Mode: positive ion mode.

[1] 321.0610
108.104 / 4%
189.055 / 17% C11H9O3+
191.034 / 22% C10H7O4+
203.034 / 4%
217.050 / 22% C12H9O4+
221.047 / 5%
239.059 / 7%
244.900 / 4%
245.045 / 72% C13H9O5+ loss of C2H4O3
247.060 / 15% C13H11O5+ loss of C2H2O3
257.070 / 74%
261.040 / 94% C13H9O6+ loss of C2H4O2
275.080 / 25%
277.071 / 100% C14H13O6+ loss of CO2
321.061 / 64% C15H13O8+ precursor
-> Best ion formula, uncertain: C15H13O8+. Confidence 0.78. RT 546 s.

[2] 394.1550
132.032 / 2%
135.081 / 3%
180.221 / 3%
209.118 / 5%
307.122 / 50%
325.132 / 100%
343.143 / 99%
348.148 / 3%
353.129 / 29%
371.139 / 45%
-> Formula candidates: C25H20N3O2+ 0.76. If right, neutral C25H19N3O2, [M+H]+. Assuming C25H20N3O2+: peaks explained: 353.129 C23H17N2O2+, 325.132 C22H17N2O+, 307.122 C22H15N2+. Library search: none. RT 628 s.

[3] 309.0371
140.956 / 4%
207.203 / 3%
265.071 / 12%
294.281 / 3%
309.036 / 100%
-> Best ion formula, uncertain: C15H10NaO6+. RT 576 s.

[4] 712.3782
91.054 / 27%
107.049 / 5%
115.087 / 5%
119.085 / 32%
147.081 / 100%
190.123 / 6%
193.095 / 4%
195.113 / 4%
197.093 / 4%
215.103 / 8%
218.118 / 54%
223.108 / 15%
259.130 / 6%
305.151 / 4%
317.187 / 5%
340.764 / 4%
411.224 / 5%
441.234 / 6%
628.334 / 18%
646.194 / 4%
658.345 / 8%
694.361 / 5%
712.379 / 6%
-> Fragments with one fitting formula: 119.085 C9H11+, 91.054 C7H7+. No formula scored well. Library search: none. RT 574 s.

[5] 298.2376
107.086 / 7% C8H11+
125.096 / 37% C8H13O+
143.107 / 100% C8H15O2+
147.117 / 9% C11H15+
184.112 / 95%
217.160 / 41%
235.170 / 63% C15H23O2+ loss of C2H9NO
250.939 / 7%
253.180 / 24% C15H25O3+ loss of C2H7N
257.152 / 41%
298.235 / 13% C17H32NO3+ precursor
-> Best ion formula, uncertain: C17H32NO3+. Confidence 0.76. RT 607 s.

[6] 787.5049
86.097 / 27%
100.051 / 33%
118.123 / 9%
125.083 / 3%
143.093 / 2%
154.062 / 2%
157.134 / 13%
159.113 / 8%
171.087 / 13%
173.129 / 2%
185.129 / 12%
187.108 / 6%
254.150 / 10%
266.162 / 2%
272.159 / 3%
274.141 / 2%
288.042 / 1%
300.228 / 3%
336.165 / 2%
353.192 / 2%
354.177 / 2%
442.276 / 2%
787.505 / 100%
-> Fragments with one fitting formula: 171.087 C6H11N4O2+, 159.113 C7H15N2O2+, 157.134 C8H17N2O+, 118.123 C6H16NO+, 86.097 C5H12N+. No formula scored well. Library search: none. RT 597 s.

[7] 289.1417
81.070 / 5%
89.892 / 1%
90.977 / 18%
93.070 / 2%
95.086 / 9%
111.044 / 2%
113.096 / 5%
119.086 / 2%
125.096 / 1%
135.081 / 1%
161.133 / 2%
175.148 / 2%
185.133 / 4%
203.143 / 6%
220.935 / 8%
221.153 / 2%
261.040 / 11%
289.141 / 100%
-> Best ion formula, uncertain: C15H22NaO4+. This ion alone may not settle the call. RT 516 s.

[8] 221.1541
81.070 / 27% C6H9+
90.977 / 100%
91.055 / 7% C7H7+
93.070 / 10% C7H9+
95.049 / 8% C6H7O+
95.086 / 26% C7H11+
97.065 / 26% C6H9O+
105.070 / 27% C8H9+
107.086 / 25% C8H11+
109.101 / 5% C8H13+
119.086 / 34% C9H11+
123.081 / 22% C8H11O+ loss of C6H10O
133.101 / 28% C10H13+ loss of C4H8O2
135.117 / 10% C10H15+ loss of C4H6O2
143.085 / 7% C11H11+ loss of C3H10O2
145.101 / 40% C11H13+ loss of C3H8O2
147.117 / 26% C11H15+ loss of C3H6O2
157.102 / 10% C12H13+ loss of C2H8O2
159.117 / 22% C12H15+ loss of C2H6O2
161.096 / 6% C11H13O+ loss of C3H8O
161.132 / 18% C12H17+ loss of C2H4O2
163.112 / 8% C11H15O+ loss of C3H6O
175.112 / 6% C12H15O+ loss of C2H6O
175.149 / 44% C13H19+ loss of CH2O2
177.127 / 5% C12H17O+ loss of C2H4O
185.132 / 34% C14H17+ loss of 2 H2O
203.143 / 26% C14H19O+ loss of H2O
221.154 / 33% C14H21O2+ precursor
-> The ion is C14H21O2+. Confidence 1.00. RT 534 s.

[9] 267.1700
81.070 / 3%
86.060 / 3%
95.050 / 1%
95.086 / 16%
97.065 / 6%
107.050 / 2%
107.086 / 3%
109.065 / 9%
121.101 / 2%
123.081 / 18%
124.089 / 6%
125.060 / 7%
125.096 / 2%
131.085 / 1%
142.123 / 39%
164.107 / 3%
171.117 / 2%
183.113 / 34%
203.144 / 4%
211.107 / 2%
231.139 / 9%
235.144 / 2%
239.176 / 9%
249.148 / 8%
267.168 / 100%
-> Mass differences fit CO to 239.176. Fragments with one fitting formula: 142.123 C8H16NO+, 123.081 C8H11O+, 121.101 C9H13+, 109.065 C7H9O+, 107.086 C8H11+, 97.065 C6H9O+, 95.086 C7H11+, 86.060 C4H8NO+, 81.070 C6H9+. Formula candidates: C14H23N2O3+ 0.38. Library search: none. RT 544 s.

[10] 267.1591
81.070 / 40% C6H9+
91.054 / 8% C7H7+
93.070 / 22% C7H9+
95.086 / 19% C7H11+
101.060 / 39% C5H9O2+
105.070 / 16% C8H9+
109.065 / 59% C7H9O+
119.086 / 26% C9H11+
121.101 / 62% C9H13+
123.080 / 22% C8H11O+
125.060 / 19% C7H9O2+
129.055 / 10% C6H9O3+
133.101 / 7% C10H13+
137.096 / 9% C9H13O+
141.091 / 11% C8H13O2+
145.101 / 20% C11H13+
147.117 / 18% C11H15+
157.102 / 18% C12H13+
173.097 / 6% C12H13O+ loss of C3H10O3
175.112 / 11% C12H15O+ loss of C3H8O3
177.128 / 7% C12H17O+ loss of C3H6O3
189.128 / 6% C13H17O+ loss of C2H6O3
203.143 / 42% C14H19O+ loss of CH2O2 + H2O
219.139 / 22% C14H19O2+ loss of CH4O2
231.138 / 46% C15H19O2+ loss of 2 H2O
249.149 / 19% C15H21O3+ loss of H2O
249.185 / 100%
267.158 / 100% C15H23O4+ precursor
-> The ion is C15H23O4+. Confidence 1.00. RT 527 s.
Candidates for C15H22O4 [M+H]+, with the chance of each: 5% Verrucarol, CC1=CC2OC3CC(O)C(C)(C2(CO)CC1)C31CO1 | 4% Neosporol, CC12CCC3(CO1)C1(C2)OC2CCC3(C)C2(CO)O1 | 3% Sporol, CC12CCC3(CO1)C1(C2)OC2CC(CO)(O1)C3(C)C2 | 88% none of these

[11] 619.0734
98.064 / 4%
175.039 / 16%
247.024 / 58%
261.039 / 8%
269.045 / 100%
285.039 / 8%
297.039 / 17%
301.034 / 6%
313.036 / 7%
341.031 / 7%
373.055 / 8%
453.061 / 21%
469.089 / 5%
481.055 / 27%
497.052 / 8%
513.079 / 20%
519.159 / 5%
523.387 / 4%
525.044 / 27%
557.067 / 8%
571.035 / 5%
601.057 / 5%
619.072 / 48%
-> Formula candidates: C28H20NaO15+ 0.12. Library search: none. RT 556 s.

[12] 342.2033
75.085 / 1%
85.040 / 6% C3H5N2O+
86.097 / 99% C5H12N+
113.107 / 3%
132.102 / 25% C6H14NO2+
141.102 / 58% C7H13N2O+
152.944 / 1%
169.098 / 9% C8H13N2O2+
192.138 / 2%
211.108 / 100% C10H15N2O3+
251.176 / 9% C14H23N2O2+ loss of C2H5NO3
283.022 / 1%
296.197 / 2%
297.181 / 2%
342.204 / 3% C16H28N3O5+ precursor
-> Best ion formula, uncertain: C16H28N3O5+. Confidence 0.82. RT 506 s.

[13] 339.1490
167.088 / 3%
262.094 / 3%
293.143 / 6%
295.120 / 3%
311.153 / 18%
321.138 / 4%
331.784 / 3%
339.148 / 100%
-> Reads as metal adduct ion. Confidence 0.56. RT 587 s.

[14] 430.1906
76.022 / 8% C2H6NS+
81.070 / 7% C6H9+
84.045 / 4%
93.070 / 5% C7H9+
97.065 / 5% C6H9O+
109.065 / 6% C7H9O+
118.032 / 17% C4H8NOS+
122.027 / 67% C3H8NO2S+
127.076 / 6% C7H11O2+
130.050 / 7% C5H8NO3+
135.080 / 4% C9H11O+
137.096 / 4% C9H13O+
139.075 / 4% C8H11O2+
146.027 / 4% C5H8NO2S+
162.022 / 5% C5H8NO3S+
164.038 / 100% C5H10NO3S+
164.905 / 4%
231.138 / 6% C15H19O2+
244.982 / 4%
249.149 / 8% C15H21O3+
267.160 / 17% C15H23O4+
296.819 / 4%
345.986 / 4%
384.185 / 22% C19H30NO5S+ loss of CH2O2
388.179 / 6% C18H30NO6S+ loss of C2H2O
412.177 / 7% C20H30NO6S+ loss of H2O
430.190 / 25% C20H32NO7S+ precursor
-> Best ion formula, uncertain: C20H32NO7S+. Confidence 0.86. RT 489 s.

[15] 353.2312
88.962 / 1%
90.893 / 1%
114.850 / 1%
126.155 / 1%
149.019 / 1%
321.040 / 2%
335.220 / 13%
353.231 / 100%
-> Mass differences fit H2O to 335.220. Formula candidates: C20H33O5+ 0.75. If right, neutral C20H32O5, [M+H]+. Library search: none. RT 506 s.

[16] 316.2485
125.096 / 9% C8H13O+
165.127 / 8% C11H17O+
169.083 / 5%
217.160 / 21% C15H21O+ loss of C2H13NO3
235.169 / 47% C15H23O2+ loss of C2H11NO2
253.181 / 45% C15H25O3+ loss of C2H9NO
275.162 / 100%
294.032 / 5%
301.679 / 5%
316.248 / 7% C17H34NO4+ precursor
-> C17H34NO4+; most likely C17H30O4 as [M+NH4]+. No structure assigned. Confidence 0.85. RT 506 s.

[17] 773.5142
86.060 / 8% C4H8NO+
86.097 / 32% C5H12N+
112.075 / 7% C6H10NO+
118.122 / 8% C6H16NO+
139.087 / 12% C7H11N2O+
157.098 / 55% C7H13N2O2+
157.134 / 12% C8H17N2O+
162.192 / 5%
185.129 / 18% C9H17N2O2+
187.107 / 8% C8H15N2O3+
225.161 / 12%
226.118 / 6% C10H16N3O3+
241.228 / 5% C14H29N2O+
253.156 / 8% C13H21N2O3+
254.150 / 22% C12H20N3O3+
270.181 / 8% C13H24N3O3+
272.160 / 10% C12H22N3O4+
339.201 / 6%
436.091 / 7%
438.530 / 5%
554.178 / 6%
773.514 / 100% C36H69N8O10+ precursor
-> Best ion formula, uncertain: C36H69N8O10+. Confidence 0.68. RT 593 s.

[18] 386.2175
105.070 / 5% C8H9+
121.065 / 4% C8H9O+
131.085 / 5% C10H11+
143.086 / 17% C11H11+
145.101 / 18% C11H13+
147.117 / 5% C11H15+
157.102 / 12% C12H13+
159.117 / 8% C12H15+
161.132 / 4% C12H17+
169.101 / 15% C13H13+
171.117 / 74% C13H15+
173.097 / 5% C12H13O+
175.112 / 15% C12H15O+
185.132 / 45% C14H17+
187.112 / 6% C13H15O+
189.128 / 5% C13H17O+
195.117 / 29% C15H15+
203.143 / 27% C14H19O+
213.127 / 100%
231.138 / 83%
249.148 / 33% C15H21O3+
255.139 / 5% C17H19O2+
267.159 / 12% C15H23O4+
273.150 / 22% C17H21O3+
291.159 / 68% C17H23O4+ loss of C2H9NO3
309.171 / 20% C17H25O5+ loss of C2H7NO2
351.181 / 85% C19H27O6+ loss of H2O + NH3
369.191 / 49% C19H29O7+ loss of NH3
-> C19H32NO7+; most likely C19H28O7 as [M+NH4]+. No structure assigned. Likely class: Prenol lipids. Confidence 1.00. RT 492 s.

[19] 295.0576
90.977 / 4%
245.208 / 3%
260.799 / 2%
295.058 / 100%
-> Best ion formula, uncertain: C15H12NaO5+. RT 593 s.

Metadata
Source: Fusarium culmorum
Acquired on: Q-Exactive
Preparation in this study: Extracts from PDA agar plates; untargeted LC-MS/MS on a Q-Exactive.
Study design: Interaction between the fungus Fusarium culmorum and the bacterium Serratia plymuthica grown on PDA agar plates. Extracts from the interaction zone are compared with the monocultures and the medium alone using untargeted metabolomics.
Medium: PDA agar
Treatment: monoculture
Data set: Fusarium - Serratia Interaction
Tags: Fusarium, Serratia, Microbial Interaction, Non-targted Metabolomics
